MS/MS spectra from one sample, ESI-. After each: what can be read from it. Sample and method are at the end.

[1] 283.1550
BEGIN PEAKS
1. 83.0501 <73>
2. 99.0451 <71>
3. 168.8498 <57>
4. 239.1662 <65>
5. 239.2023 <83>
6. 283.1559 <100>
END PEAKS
Ion formula C15H23O5-; adduct and structure open. This scan alone may not settle the call. The spectrum may be mixed. tR 8.6 min. Collision energy 30.

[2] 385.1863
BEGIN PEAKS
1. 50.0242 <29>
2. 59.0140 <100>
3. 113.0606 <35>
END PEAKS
Tentative composition C19H29O8-. The spectrum may be mixed. tR 8.6 min. Collision energy 30.
Annotated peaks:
59.0140 C2H3O2-
113.0606 C6H9O2-

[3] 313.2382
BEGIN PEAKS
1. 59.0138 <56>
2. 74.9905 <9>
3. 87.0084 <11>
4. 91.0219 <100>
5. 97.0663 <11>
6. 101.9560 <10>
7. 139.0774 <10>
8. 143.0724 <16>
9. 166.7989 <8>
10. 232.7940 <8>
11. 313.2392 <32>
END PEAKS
Ion formula C18H33O4-; adduct and structure open. This scan alone may not settle the call. The spectrum may be mixed. tR 8.6 min. Collision energy 30.

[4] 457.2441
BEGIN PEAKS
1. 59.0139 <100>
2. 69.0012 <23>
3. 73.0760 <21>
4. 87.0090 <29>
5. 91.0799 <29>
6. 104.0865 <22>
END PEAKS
Tentative composition C23H37O9-. This scan alone may not settle the call. The spectrum may be mixed. tR 8.6 min. Collision energy 30.
Annotated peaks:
59.0139 C2H3O2-
87.0090 C3H3O3-

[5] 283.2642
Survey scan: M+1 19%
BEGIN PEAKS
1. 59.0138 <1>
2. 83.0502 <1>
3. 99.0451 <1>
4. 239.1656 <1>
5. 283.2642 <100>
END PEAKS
Tentative composition C18H35O2-. May be an in-source fragment. tR 8.6 min. Collision energy 30.
Annotated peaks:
59.0138 C2H3O2-
83.0502 C5H7O-
99.0451 C5H7O2- (loss of C13H28)
283.2642 C18H35O2- (precursor)

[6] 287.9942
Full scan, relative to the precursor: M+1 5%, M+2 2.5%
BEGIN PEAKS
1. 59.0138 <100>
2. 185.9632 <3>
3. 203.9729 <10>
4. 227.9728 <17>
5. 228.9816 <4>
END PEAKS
Candidate ion formulas, none certain: C8H8N3O5P2- (score 0.65, explains 89%); C6H11NO8PS- (score 0.17, explains 72%). If right, neutral C8H9N3O5P2, [M-H]-. Assuming C8H8N3O5P2-: peaks explained: 227.9728 C6H4N3O3P2-, 203.9729 C4H4N3O3P2-, 59.0138 C2H3O2-. Mass differences fit C2H4O2 to 227.9728. tR 8.6 min. Collision energy 30.

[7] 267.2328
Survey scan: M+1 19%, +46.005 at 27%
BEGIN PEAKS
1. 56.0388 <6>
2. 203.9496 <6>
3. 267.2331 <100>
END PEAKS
Ion formula C17H31O2-; adduct and structure open. This scan alone may not settle the call. tR 8.6 min. Collision energy 30.

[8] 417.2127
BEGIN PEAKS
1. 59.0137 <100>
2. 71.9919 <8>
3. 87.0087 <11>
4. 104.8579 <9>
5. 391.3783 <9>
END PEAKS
Ion formula C20H33O9-; adduct and structure open. This scan alone may not settle the call. The spectrum may be mixed. tR 8.6 min. Collision energy 30.
Annotated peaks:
59.0137 C2H3O2-
87.0087 C3H3O3-

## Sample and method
Source: Caenorhabditis elegans
Mass spectrometer: Thermo Orbitrap ID-X Tribrid
Time: day 1 adult
Method: negative mode lipidomics, C18
Genotype: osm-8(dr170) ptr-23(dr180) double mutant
Material: whole worms (day 1 adults)
Medium: NGM plates with OP50, 51 mM NaCl
This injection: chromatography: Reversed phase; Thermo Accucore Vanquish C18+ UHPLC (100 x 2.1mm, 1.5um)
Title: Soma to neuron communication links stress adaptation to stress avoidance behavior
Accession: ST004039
